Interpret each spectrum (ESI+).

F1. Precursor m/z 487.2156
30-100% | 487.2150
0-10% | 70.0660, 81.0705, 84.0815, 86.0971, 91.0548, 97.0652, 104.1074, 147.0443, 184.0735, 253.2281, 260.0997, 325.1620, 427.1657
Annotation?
Low-mass fragments fit 104.1074 C5H14NO+, 97.0652 C6H9O+, 91.0548 C7H7+, 86.0971 C5H12N+, 84.0815 C5H10N+, 81.0705 C6H9+. No formula scored well. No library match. CE 27.5.

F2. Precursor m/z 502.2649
30-100% | 436.2334 [C23H34NO7+ loss of CH6O3], 466.2440 [C24H36NO8+ loss of 2 H2O], 484.2538
10-30% | 81.0707 [C6H9+], 97.0655 [C6H9O+], 128.0344 [C5H6NO3+], 147.0441 [C9H7O2+], 152.0342 [C7H6NO3+], 170.0453 [C7H8NO4+], 182.0451 [C8H8NO4+], 400.2119 [C23H30NO5+], 418.2228 [C23H32NO6+ loss of CH8O4], 430.2226 [C24H32NO6+ loss of H8O4], 454.2436 [C23H36NO8+ loss of CH4O2]
What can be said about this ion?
Likely formula C24H39NO10 ([M+H]+, ion C24H40NO10+). Confidence 0.72. CE 27.5.

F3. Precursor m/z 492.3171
30-100% | 328.2480, 346.2592 [C18H36NO5+], 492.3183 [precursor]
10-30% | 60.0445 [C2H6NO+], 83.0489 [C5H7O+]
0-10% | 69.0335 [C4H5O+], 80.0493 [C5H6N+], 85.0282 [C4H5O2+], 94.0658 [C6H8N+], 236.2016 [C15H26NO+], 254.2120 [C15H28NO2+], 274.2165, 292.2274, 330.2643 [C18H36NO4+]
Best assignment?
Likely formula C24H45NO9 ([M+H]+, ion C24H46NO9+). Class: Fatty Acyls. Confidence 0.82. CE 27.5.

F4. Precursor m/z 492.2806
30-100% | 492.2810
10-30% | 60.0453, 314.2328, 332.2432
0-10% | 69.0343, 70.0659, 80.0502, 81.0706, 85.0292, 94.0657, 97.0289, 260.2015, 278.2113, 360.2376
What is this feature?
Low-mass fragments fit 97.0289 C5H5O2+, 94.0657 C6H8N+, 81.0706 C6H9+, 80.0502 C5H6N+. No formula scored well. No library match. CE 27.5.

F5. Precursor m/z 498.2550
30-100% | 55.0551 [C4H7+], 67.0551 [C5H7+], 79.0550 [C6H7+], 81.0342 [C5H5O+], 81.0706 [C6H9+], 83.0498 [C5H7O+], 93.0705 [C7H9+], 97.0289 [C5H5O2+], 107.0496 [C7H7O+], 109.1016 [C8H13+], 153.1275 [C10H17O+], 163.1118 [C11H15O+], 173.1175 [C9H17O3+], 229.1433 [C12H21O4+]
What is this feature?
Likely formula C21H36O12 ([M+NH4]+, ion C21H40NO12+). Confidence 0.79. CE 27.5.

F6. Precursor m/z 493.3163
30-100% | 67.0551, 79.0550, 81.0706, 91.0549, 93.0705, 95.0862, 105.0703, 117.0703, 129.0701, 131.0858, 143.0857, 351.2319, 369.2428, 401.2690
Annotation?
Ranked ion formulas (unconfirmed): C28H45O7+ (score 0.73, explains 71%). Under C28H45O7+: assigned ions: 401.2690 C25H37O4+, 143.0857 C11H11+, 131.0858 C10H11+, 129.0701 C10H9+, 117.0703 C9H9+, 105.0703 C8H9+, 95.0862 C7H11+, 93.0705 C7H9+, 91.0549 C7H7+, 81.0706 C6H9+, 79.0550 C6H7+, 67.0551 C5H7+. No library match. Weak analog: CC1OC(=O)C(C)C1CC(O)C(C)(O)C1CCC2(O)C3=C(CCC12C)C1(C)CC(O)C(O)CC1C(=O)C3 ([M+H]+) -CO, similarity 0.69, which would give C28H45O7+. CE 27.5.

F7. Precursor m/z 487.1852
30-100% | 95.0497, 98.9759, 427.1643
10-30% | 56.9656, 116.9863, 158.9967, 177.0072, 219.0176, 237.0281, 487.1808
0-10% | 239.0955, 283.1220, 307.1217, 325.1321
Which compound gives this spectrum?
Losses from the precursor: C2H4O2 to 427.1643. Low-mass fragments fit 95.0497 C6H7O+. No formula scored well. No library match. CE 27.5.

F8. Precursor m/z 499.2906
30-100% | 55.0552 [C4H7+], 67.0551 [C5H7+], 79.0550 [C6H7+], 81.0706 [C6H9+], 97.1017 [C7H13+], 109.1017 [C8H13+], 125.0964 [C8H13O+], 163.1119 [C11H15O+], 173.1176 [C9H17O3+ (piece *OCCCCC=CCCC(=O)O)]
10-30% | 81.0342 [C5H5O+], 83.0863 [C6H11+], 91.0549 [C7H7+], 107.0860 [C8H11+], 209.1169 [C12H17O3+]
What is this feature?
Likely Pseudomonic acid D, CC(=CC(=O)OCCCCC=CCCC(=O)O)CC1OCC(CC2OC2C(C)C(C)O)C(O)C1O (C26H42O9, [M+H]+). Confidence 0.70. CE 27.5.
Chance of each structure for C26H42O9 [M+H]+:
Pseudomonic acid D, CC(=CC(=O)OCCCCC=CCCC(=O)O)CC1OCC(CC2OC2C(C)C(C)O)C(O)C1O (70%)
other (30%)

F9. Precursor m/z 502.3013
30-100% | 55.0551 [C4H7+], 67.0551 [C5H7+], 81.0706 [C6H9+], 83.0863 [C6H11+], 97.1017 [C7H13+], 109.1016 [C8H13+], 125.0964 [C8H13O+], 163.1119 [C11H15O+], 173.1175 [C9H17O3+]
10-30% | 79.0549 [C6H7+], 85.0291 [C4H5O2+], 93.0705 [C7H9+], 107.0860 [C8H11+], 209.1172 [C12H17O3+]
Best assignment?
Best ion formula, uncertain: C25H44NO9+. Confidence 0.83. CE 27.5.

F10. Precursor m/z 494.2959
30-100% | 314.2325, 332.2431 [C17H34NO5+], 494.2963 [precursor]
10-30% | 60.0453 [C2H6NO+], 85.0291 [C4H5O2+]
0-10% | 69.0343 [C4H5O+], 71.0499 [C4H7O+], 80.0502 [C5H6N+], 94.0656 [C6H8N+], 97.0653 [C6H9O+], 222.1854 [C14H24NO+], 240.1961 [C14H26NO2+], 260.2010 [C17H26NO+], 278.2113
Identity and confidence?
Likely formula C23H43NO10 ([M+H]+, ion C23H44NO10+). Confidence 0.96. CE 27.5.

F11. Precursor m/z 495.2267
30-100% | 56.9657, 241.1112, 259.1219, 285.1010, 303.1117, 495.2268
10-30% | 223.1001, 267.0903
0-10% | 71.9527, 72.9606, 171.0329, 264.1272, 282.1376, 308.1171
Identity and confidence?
No formula scored well. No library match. CE 27.5.

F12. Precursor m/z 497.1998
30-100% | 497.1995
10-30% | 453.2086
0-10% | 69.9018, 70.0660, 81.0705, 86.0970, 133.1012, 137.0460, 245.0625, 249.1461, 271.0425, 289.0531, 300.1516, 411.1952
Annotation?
Low-mass fragments fit 137.0460 C5H5N4O+, 133.1012 C10H13+, 86.0970 C5H12N+, 81.0705 C6H9+. No formula scored well. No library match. CE 27.5.

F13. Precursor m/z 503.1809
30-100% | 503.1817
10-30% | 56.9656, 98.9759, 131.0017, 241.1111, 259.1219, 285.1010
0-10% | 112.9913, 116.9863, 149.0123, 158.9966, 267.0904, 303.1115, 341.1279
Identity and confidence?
Losses from the precursor: C6H10O5 to 341.1279. No formula scored well. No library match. CE 27.5.

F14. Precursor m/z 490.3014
30-100% | 490.3015 [precursor]
10-30% | 60.0453 [C2H6NO+], 97.0291 [C5H5O2+], 328.2486 [C18H34NO4+], 330.2641 [C18H36NO4+]
0-10% | 57.0344 [C3H5O+], 67.0551 [C5H7+], 69.0343 [C4H5O+], 80.0502 [C5H6N+], 81.0706 [C6H9+], 85.0291 [C4H5O2+], 95.0863 [C7H11+], 312.2529, 358.2585
Annotation?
Best ion formula, uncertain: C24H44NO9+. Confidence 0.75. CE 27.5.

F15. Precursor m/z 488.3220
30-100% | 55.0551 [C4H7+], 67.0551 [C5H7+], 79.0549 [C6H7+], 81.0706 [C6H9+], 83.0863 [C6H11+], 85.0291 [C4H5O2+], 91.0549 [C7H7+], 93.0706 [C7H9+], 97.1018 [C7H13+], 107.0860 [C8H11+], 109.1016 [C8H13+], 125.0964 [C8H13O+], 186.9680, 195.1383 [C12H19O2+]
Which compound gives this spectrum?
Likely formula C25H42O8 ([M+NH4]+, ion C25H46NO8+). Confidence 0.78. CE 27.5.

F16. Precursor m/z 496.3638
30-100% | 67.0551 [C5H7+], 79.0550 [C6H7+], 81.0707 [C6H9+], 91.0549 [C7H7+], 93.0704 [C7H9+], 217.1437 [C11H21O4+], 275.2008 [C18H27O2+], 307.2271 [C19H31O3+]
10-30% | 69.0707 [C5H9+], 95.0862 [C7H11+], 105.0704 [C8H9+], 119.0855 [C9H11+], 121.1017 [C9H13+], 133.1015 [C10H13+]
Annotation?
Best ion formula, uncertain: C28H50NO6+. Confidence 0.78. CE 27.5.

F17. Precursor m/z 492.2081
30-100% | 330.2639
10-30% | 69.0343 [C4H5O+], 81.0706 [C6H9+], 85.0291 [C4H5O2+], 105.0703 [C8H9+], 133.1013 [C10H13+], 161.0963 [C11H13O+], 238.2167 [C15H28NO+], 256.2272 [C15H30NO2+], 281.1385 [C15H21O5+], 312.2530, 474.3052
0-10% | 60.0453, 67.0551 [C5H7+]
Which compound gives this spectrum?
Best ion formula, uncertain: C21H34NO12+. Confidence 0.59. CE 27.5.

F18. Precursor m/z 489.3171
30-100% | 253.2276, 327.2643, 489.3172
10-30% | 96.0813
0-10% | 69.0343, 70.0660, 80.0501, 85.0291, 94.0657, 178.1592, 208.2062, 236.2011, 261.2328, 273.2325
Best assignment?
Losses from the precursor: C6H10O5 to 327.2643. Ranked ion formulas (unconfirmed): C24H45N2O8+ (score 0.62, explains 85%). Under C24H45N2O8+: fragment formulas: 327.2643 C18H35N2O3+, 261.2328 C17H29N2+, 253.2276 C15H29N2O+, 236.2011 C15H26NO+, 178.1592 C12H20N+, 96.0813 C6H10N+, 85.0291 C4H5O2+, 80.0501 C5H6N+, 69.0343 C4H5O+. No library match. CE 27.5.

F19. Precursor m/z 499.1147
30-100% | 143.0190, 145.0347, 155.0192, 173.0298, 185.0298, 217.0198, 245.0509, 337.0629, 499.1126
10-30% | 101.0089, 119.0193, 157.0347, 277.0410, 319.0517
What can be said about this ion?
Losses from the precursor: C6H10O5 to 337.0629, C6H12O6 to 319.0517. Ranked ion formulas (unconfirmed): C22H24N2NaO8S+ (score 0.21, explains 96%). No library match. CE 27.5.

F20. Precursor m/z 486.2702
30-100% | 228.0868 [C10H14NO5+], 422.2545 [C23H36NO6+ loss of CH2O2 + H2O], 468.2591, 486.2722 [precursor]
10-30% | 60.0452 [C2H6NO+], 67.0551 [C5H7+], 69.0343 [C4H5O+], 71.0500 [C4H7O+], 81.0706 [C6H9+], 97.0289 [C5H5O2+], 97.0654 [C6H9O+], 440.2645 [C23H38NO7+ loss of CH2O2], 450.2483, 458.2748 [C23H40NO8+ loss of CO]
Which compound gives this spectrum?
Best ion formula, uncertain: C24H40NO9+. Confidence 0.89. CE 27.5.

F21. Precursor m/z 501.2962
30-100% | 145.0285 [C9H5O2+], 177.0547 [C10H9O3+], 325.2485, 501.2962 [precursor]
10-30% | 117.0339 [C8H5O+]
0-10% | 70.0659 [C4H8N+], 86.0971 [C5H12N+], 89.0392 [C7H5+], 104.1075 [C5H14NO+], 110.0968 [C7H12N+], 149.0597 [C9H9O2+], 184.0734, 451.2287, 483.2902
Best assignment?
Best ion formula, uncertain: C28H41N2O6+. Confidence 0.59. CE 27.5.
Chance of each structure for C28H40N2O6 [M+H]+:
CCC1CCC(C)(OC(=O)C2CCCN2C(=O)C(C)NC(=O)C=Cc2ccc(O)c(OC)c2)C1(C)C (15%)
other (85%)

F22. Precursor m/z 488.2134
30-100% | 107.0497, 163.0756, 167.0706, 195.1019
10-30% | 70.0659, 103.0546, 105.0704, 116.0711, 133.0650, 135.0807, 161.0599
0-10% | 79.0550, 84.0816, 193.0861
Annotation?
Ranked ion formulas (unconfirmed): C22H34NO11+ (score 0.64, explains 88%). Under C22H34NO11+: fragment formulas: 195.1019 C11H15O3+, 193.0861 C11H13O3+, 167.0706 C9H11O3+, 163.0756 C10H11O2+, 161.0599 C10H9O2+, 135.0807 C9H11O+, 133.0650 C9H9O+, 107.0497 C7H7O+, 105.0704 C8H9+, 103.0546 C8H7+, 79.0550 C6H7+. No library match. CE 27.5.

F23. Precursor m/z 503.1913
30-100% | 137.0598 [C8H9O2+], 145.0285 [C9H5O2+], 175.0755 [C11H11O2+], 177.0547 [C10H9O3+], 327.2643
10-30% | 85.0291 [C4H5O2+], 117.0337 [C8H5O+], 161.0599 [C10H9O2+], 199.0755 [C13H11O2+], 291.1015 [C19H15O3+], 311.1277, 323.1276
0-10% | 231.0801, 279.1016 [C18H15O3+]
Which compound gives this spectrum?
Tentatively Dehydrodiconiferyl alcohol 4-O-beta-D-glucopyranoside, COc1cc(C2Oc3c(OC)cc(C=CCO)cc3C2CO)ccc1OC1OC(CO)C(O)C(O)C1O or a related isomer (C26H32O11, [M+H-H2O]+). Confidence 0.52. CE 27.5.

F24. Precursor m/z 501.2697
30-100% | 69.0343 [C4H5O+], 69.0707 [C5H9+], 81.0343 [C5H5O+], 81.0706 [C6H9+], 83.0862 [C6H11+], 85.0291 [C4H5O2+], 95.0862 [C7H11+], 107.0859 [C8H11+], 109.1016 [C8H13+], 127.0393 [C6H7O3+], 127.1120 [C8H15O+], 133.1015 [C10H13+], 149.1326 [C11H17+], 235.2057 [C16H27O+]
What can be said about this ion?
Best ion formula, uncertain: C25H41O10+. Confidence 0.57. CE 27.5.

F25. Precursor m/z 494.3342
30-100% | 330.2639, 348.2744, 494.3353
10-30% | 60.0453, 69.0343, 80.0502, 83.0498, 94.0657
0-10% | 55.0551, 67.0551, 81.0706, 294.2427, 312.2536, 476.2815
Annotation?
Low-mass fragments fit 94.0657 C6H8N+, 83.0498 C5H7O+, 81.0706 C6H9+, 80.0502 C5H6N+. No formula scored well. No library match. CE 27.5.

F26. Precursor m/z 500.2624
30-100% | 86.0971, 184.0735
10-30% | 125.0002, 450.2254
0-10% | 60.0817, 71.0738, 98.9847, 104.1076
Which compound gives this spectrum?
Low-mass fragments fit 86.0971 C5H12N+. Ranked ion formulas (unconfirmed): C21H43NO10P+ (score 0.46, explains 78%); C26H39NNaO7+ (score 0.26, explains 78%). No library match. CE 27.5.

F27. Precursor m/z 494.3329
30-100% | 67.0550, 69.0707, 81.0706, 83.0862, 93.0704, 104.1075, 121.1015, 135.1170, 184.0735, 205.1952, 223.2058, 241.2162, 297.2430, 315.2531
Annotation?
Low-mass fragments fit 135.1170 C10H15+, 121.1015 C9H13+, 104.1075 C5H14NO+, 93.0704 C7H9+, 83.0862 C6H11+, 81.0706 C6H9+. No formula scored well. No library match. CE 27.5.

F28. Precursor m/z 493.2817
30-100% | 67.0551 [C5H7+], 79.0549 [C6H7+], 81.0342 [C5H5O+], 81.0706 [C6H9+], 91.0548 [C7H7+], 93.0705 [C7H9+], 95.0497 [C6H7O+], 95.0862 [C7H11+], 105.0704 [C8H9+], 111.0446 [C6H7O2+], 163.1119 [C11H15O+], 493.2791 [precursor]
10-30% | 121.1015 [C9H13+], 193.1225 [C12H17O2+]
Annotation?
Best ion formula, uncertain: C27H41O8+. Confidence 0.81. CE 27.5.

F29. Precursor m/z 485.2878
30-100% | 313.2738 [C19H37O3+]
10-30% | 57.0708 [C4H9+], 71.0863 [C5H11+], 95.0862 [C7H11+]
0-10% | 55.0551, 57.0344 [C3H5O+], 67.0550 [C5H7+], 69.0708 [C5H9+], 81.0706 [C6H9+], 83.0862 [C6H11+], 85.1019 [C6H13+], 98.9847 [H4O4P+], 109.1015 [C8H13+], 155.0106
Annotation?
Tentatively the lipid LPG 16:0 (C22H45O9P, [M+H]+). Confidence 0.67. CE 27.5.

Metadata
Source given for the study: Broussonetia papyrifera
MS platform: Q Exactive
Study: Reference metabolome of Broussonetia papyrifera, several tissues, redundant spectra removed
